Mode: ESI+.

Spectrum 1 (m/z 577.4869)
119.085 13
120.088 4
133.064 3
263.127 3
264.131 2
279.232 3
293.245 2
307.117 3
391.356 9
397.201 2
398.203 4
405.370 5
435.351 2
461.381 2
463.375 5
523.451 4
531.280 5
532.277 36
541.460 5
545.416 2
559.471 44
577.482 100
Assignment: Mass differences fit H2O to 559.471, 2 H2O to 541.460, 3 H2O to 523.451. tR 3.0 min.

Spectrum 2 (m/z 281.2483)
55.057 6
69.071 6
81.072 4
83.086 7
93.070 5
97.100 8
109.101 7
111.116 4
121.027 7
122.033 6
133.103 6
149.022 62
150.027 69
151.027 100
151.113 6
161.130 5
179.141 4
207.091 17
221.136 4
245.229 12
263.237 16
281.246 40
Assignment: Best ion formula, uncertain: C18H33O2+. Another ion of the same compound would help confirm this. Much of the strong signal is not assigned to this ion. tR 3.2 min.

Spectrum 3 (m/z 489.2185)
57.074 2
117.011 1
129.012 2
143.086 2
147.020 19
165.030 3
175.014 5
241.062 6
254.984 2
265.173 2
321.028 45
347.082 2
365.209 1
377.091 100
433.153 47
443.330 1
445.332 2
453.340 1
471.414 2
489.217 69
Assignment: Candidate ion formulas, none certain: C28H35NaO4P+ (85% of fragment height). Mass differences fit C4H8 to 433.153. tR 2.3 min.

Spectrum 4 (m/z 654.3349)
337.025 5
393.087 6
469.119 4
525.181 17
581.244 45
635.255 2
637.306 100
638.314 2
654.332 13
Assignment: Tentatively CC(C)(C)c1ccc(OP2(=O)OCC3(CO2)COP(=O)(Oc2ccc(C(C)(C)C)cc2C(C)(C)C)OC3)c(C(C)(C)C)c1 (C33H50O8P2, [M+NH4]+). Confidence 0.63. tR 2.7 min.
Peaks: 393.087 C15H23O8P2+; 525.181 C25H35O8P2+ (C8H19N lost); 581.244 C29H43O8P2+ (C4H11N lost); 637.306 C33H51O8P2+ (NH3 lost); 654.332 precursor
Structure candidates for C33H50O8P2 [M+NH4]+, most likely first: 0.63 CC(C)(C)c1ccc(OP2(=O)OCC3(CO2)COP(=O)(Oc2ccc(C(C)(C)C)cc2C(C)(C)C)OC3)c(C(C)(C)C)c1; 0.37 other

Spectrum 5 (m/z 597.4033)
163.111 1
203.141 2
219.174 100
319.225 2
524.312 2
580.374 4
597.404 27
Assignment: Candidate ion formulas, none certain: C34H53N4O5+ (100% of fragment height). tR 3.2 min.

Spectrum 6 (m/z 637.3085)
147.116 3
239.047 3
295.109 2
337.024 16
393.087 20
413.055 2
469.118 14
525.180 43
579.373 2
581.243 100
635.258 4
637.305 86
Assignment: Best ion formula, uncertain: C33H51O8P2+. Another ion of the same compound would help confirm this. Confidence 0.76. tR 2.7 min.
Peaks: 393.087 C15H23O8P2+; 469.118 C21H27O8P2+ (C12H24 lost); 525.180 C25H35O8P2+ (C8H16 lost); 581.243 C29H43O8P2+ (C4H8 lost); 637.305 precursor

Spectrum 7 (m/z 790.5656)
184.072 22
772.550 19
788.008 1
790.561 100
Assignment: Best ion formula, uncertain: C42H81NO10P+. Confidence 0.76. tR 3.6 min.
Peaks: 184.072 C5H15NO4P+; 772.550 C42H79NO9P+ (H2O lost); 790.561 precursor

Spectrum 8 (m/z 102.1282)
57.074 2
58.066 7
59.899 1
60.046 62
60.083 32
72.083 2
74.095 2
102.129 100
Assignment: Best ion formula, uncertain: C6H16N+. tR 3.4 min.

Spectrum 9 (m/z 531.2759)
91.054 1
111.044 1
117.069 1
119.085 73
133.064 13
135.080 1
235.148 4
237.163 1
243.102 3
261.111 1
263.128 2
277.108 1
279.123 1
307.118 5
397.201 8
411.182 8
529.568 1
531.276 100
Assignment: Candidate ion formulas, none certain: C33H39O6+ (97% of fragment height). Fragments with one fitting formula: 119.085 C9H11+. tR 3.1 min.

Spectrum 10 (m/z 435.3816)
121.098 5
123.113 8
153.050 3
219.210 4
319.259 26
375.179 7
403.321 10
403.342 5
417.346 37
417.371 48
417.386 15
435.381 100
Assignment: Candidate ion formulas, none certain: C23H51N2O5+ (68% of fragment height). Mass differences fit H2O to 417.371. tR 3.4 min.

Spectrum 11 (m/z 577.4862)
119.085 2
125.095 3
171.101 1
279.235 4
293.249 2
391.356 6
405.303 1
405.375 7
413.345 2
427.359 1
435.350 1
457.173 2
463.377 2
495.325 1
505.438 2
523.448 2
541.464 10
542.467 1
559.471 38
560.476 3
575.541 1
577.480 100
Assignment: Best ion formula, uncertain: C36H65O5+. Confidence 0.56. tR 3.4 min.
Peaks: 119.085 C9H11+; 125.095 C8H13O+; 293.249 C19H33O2+; 391.356 C26H47O2+ (C10H18O3 lost); 405.375 C27H49O2+ (C9H16O3 lost); 463.377 C29H51O4+ (C7H14O lost); 505.438 C36H57O+ (H8O4 lost); 523.448 C36H59O2+ (3 H2O lost); 541.464 C36H61O3+ (2 H2O lost); 559.471 C36H63O4+ (H2O lost); 577.480 precursor

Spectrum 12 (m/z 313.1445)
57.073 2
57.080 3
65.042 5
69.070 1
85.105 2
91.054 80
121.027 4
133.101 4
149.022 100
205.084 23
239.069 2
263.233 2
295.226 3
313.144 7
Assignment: [M+H]+ of C19H20O4; probably Benzyl butyl phthalate, CCCCOC(=O)c1ccccc1C(=O)OCc1ccccc1 or a near isomer. Class: Benzene and substituted derivatives. Confidence 0.90. tR 3.4 min.
Peaks: 91.054 C7H7+; 121.027 C7H5O2+ (C12H16O2 lost); 149.022 C8H5O3+ (C11H16O lost); 205.084 C12H13O3+ (C7H8O lost); 313.144 precursor
Structure candidates for C19H20O4 [M+H]+, most likely first: 0.90 Benzyl butyl phthalate, CCCCOC(=O)c1ccccc1C(=O)OCc1ccccc1; 0.10 other

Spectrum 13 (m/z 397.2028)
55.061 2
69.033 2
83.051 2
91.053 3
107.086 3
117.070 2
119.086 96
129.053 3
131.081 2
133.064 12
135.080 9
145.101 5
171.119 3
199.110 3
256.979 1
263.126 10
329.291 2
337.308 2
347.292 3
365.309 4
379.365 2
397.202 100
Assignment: Ion formula C24H29O5+; adduct and structure open. Confidence 0.94. tR 3.1 min.
Peaks: 119.086 C9H11+; 133.064 C9H9O+; 135.080 C9H11O+; 145.101 C11H13+; 263.126 C15H19O4+ (C9H10O lost); 397.202 precursor
Structure candidates for C24H30O6 [M+H-H2O]+, most likely first: 0.21 Dimethyldibenzylidene sorbitol, Cc1ccc(C2OC3COC(c4ccc(C)c(C)c4)OC3C(C(O)CO)O2)cc1C; 0.04 Cc1ccc(C)c(C2OC3COC(c4cc(C)ccc4C)OC3C(C(O)CO)O2)c1; 0.75 other

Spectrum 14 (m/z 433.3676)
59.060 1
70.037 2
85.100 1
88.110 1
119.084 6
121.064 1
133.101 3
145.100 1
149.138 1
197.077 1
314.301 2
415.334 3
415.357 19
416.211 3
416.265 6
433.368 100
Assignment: Best ion formula, uncertain: C28H49O3+. Confidence 0.56. tR 3.4 min.
Peaks: 85.100 C6H13+; 119.084 C9H11+; 133.101 C10H13+; 145.100 C11H13+; 415.357 C28H47O2+ (H2O lost); 433.368 precursor
Structure candidates for C28H48O3 [M+H]+, most likely first: 0.06 2-[(E)-4-oxotricos-2-enyl]-2,3-dihydropyran-6-one, CCCCCCCCCCCCCCCCCCCC(=O)C=CCC1CC=CC(=O)O1; 0.04 CC(C)CCCC(C)C1CCC2(O)C1(C)CCC1(O)C3(C)CCC(C)CC3=CCC12O; 0.04 CC(C)C(C)CCC(C)C1(O)CCC2C3CC4OC45CC(O)CCC5(C)C3CCC21C; 0.86 other

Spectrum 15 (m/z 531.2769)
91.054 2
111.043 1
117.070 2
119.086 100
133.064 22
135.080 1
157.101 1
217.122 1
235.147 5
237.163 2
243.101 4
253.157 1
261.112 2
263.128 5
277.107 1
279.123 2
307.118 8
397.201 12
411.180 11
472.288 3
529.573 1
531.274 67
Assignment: Best ion formula, uncertain: C33H39O6+. Another ion of the same compound would help confirm this. Confidence 0.71. tR 2.2 min.
Peaks: 119.086 C9H11+; 133.064 C9H9O+; 235.147 C18H19+; 263.128 C15H19O4+; 307.118 C16H19O6+; 397.201 C24H29O5+ (C9H10O lost); 411.180 C24H27O6+ (C9H12 lost); 531.274 precursor

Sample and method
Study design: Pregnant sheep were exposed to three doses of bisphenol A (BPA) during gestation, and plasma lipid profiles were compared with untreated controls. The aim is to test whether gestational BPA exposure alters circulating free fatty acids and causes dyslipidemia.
Run type: pooled QC
Project: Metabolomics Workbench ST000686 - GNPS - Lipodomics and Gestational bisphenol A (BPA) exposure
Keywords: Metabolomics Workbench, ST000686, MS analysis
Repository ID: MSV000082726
